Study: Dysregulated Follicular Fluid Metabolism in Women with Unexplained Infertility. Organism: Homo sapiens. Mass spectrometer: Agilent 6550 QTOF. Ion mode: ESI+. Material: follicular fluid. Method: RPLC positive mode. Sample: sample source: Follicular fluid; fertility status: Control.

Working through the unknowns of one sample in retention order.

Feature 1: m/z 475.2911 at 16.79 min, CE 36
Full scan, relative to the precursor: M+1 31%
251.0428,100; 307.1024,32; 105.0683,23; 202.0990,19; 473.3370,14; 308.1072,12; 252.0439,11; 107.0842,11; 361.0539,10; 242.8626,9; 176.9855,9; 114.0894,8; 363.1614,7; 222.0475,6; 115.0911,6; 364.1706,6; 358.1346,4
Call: Low-mass fragments fit 107.0842 C8H11+, 105.0683 C8H9+.

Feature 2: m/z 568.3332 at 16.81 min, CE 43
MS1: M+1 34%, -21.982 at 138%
184.0704,100 "C9H12O4+•"; 104.1054,84 "C5H14NO+"; 124.9980,17 "C2H6O4P+"; 166.0598,12; 282.2736,8; 105.1097,5
Call: C30H51NO7P+; most likely C30H50NO7P as [M+H]+. No structure assigned. Estimated probability 0.83.

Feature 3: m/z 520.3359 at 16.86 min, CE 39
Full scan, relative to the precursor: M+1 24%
184.0715,100 "C5H15NO4P+"; 104.1055,69 "C5H14NO+"; 124.9980,15 "C2H6O4P+"; 166.0605,10 "C5H13NO3P+"; 146.9788,7; 109.1000,5 "C8H13+"
Call: C26H51NO7P+; most likely C26H50NO7P as [M+H]+. No structure assigned. Estimated probability 0.96.

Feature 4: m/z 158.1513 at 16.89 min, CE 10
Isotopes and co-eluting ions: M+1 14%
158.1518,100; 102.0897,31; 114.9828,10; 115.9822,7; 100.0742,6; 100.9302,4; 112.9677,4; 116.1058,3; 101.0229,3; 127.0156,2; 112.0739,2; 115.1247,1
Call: Mass differences fit C4H8 to 102.0897.

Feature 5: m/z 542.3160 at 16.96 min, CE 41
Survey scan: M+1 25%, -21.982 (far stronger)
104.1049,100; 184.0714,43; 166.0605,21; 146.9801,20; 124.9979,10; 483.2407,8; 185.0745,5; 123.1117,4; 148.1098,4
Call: The ion is C26H50NNaO7P+. This ion alone may not settle the call. Much of the strong signal is not assigned to this ion.

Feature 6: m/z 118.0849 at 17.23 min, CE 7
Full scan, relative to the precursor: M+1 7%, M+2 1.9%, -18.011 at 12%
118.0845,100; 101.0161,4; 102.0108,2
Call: Best ion formula, uncertain: C5H12NO2+.

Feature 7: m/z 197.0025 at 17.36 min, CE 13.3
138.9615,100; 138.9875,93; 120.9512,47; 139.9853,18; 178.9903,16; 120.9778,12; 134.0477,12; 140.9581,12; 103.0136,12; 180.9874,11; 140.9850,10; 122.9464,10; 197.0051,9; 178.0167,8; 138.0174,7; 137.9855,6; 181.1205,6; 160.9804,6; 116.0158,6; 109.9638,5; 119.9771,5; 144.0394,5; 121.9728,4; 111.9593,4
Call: Reads as inorganic or metal-containing ion. A better scan would help confirm this. Estimated probability 0.78.

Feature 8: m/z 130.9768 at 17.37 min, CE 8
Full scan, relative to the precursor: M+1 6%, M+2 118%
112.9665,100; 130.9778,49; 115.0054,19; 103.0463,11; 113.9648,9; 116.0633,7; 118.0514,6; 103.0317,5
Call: Reads as inorganic or metal-containing ion. Estimated probability 0.80.

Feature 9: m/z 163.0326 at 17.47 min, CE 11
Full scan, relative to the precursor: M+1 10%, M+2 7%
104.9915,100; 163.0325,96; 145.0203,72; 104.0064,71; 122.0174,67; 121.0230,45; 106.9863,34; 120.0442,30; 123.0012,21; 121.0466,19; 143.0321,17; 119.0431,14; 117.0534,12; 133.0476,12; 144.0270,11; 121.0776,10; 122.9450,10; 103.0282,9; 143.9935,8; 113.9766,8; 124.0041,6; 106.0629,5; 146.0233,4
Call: Mass differences fit C2H2O to 121.0230, CO2 to 119.0431.

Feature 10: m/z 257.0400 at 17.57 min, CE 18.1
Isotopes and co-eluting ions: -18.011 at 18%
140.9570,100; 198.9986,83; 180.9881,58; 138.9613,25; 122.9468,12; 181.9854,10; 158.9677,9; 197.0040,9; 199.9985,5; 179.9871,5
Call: Tentative formulas, best first: C7H14O8P+ (score 0.57, explains 57%); C10H13N2O2S2+ (score 0.12, explains 61%). Under C7H14O8P+: assigned ions: 198.9986 C4H8O7P+, 180.9881 C4H6O6P+, 158.9677 CH4O7P+, 140.9570 CH2O6P+, 122.9468 CO5P+.

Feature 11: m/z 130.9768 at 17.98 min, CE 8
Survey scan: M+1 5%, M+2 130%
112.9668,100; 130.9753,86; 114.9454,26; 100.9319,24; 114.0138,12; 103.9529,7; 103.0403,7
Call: Reads as inorganic or metal-containing ion. A better scan would help confirm this. Estimated probability 0.78.

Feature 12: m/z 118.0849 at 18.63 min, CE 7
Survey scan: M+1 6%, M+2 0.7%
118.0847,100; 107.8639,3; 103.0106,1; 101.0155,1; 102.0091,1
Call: Best ion formula, uncertain: C5H12NO2+.

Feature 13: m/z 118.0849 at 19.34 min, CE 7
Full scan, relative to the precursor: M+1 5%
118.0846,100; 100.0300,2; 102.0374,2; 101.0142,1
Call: Best ion formula, uncertain: C5H12NO2+. A better scan would help confirm this.

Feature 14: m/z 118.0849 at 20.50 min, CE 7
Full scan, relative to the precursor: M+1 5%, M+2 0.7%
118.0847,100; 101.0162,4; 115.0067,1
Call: The ion is C5H12NO2+. A better scan would help confirm this.

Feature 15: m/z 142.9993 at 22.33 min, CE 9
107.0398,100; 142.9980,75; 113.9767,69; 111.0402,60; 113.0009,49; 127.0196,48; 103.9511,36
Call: Reads as inorganic or metal-containing ion. A better scan would help confirm this. Estimated probability 0.75.

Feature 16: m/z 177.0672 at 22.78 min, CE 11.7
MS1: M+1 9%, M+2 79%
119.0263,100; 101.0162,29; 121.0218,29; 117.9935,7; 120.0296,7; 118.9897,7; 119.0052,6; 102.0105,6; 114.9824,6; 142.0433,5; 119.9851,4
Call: Tentative formulas, best first: C6H13N2O2S+ (score 0.12, explains 36%).
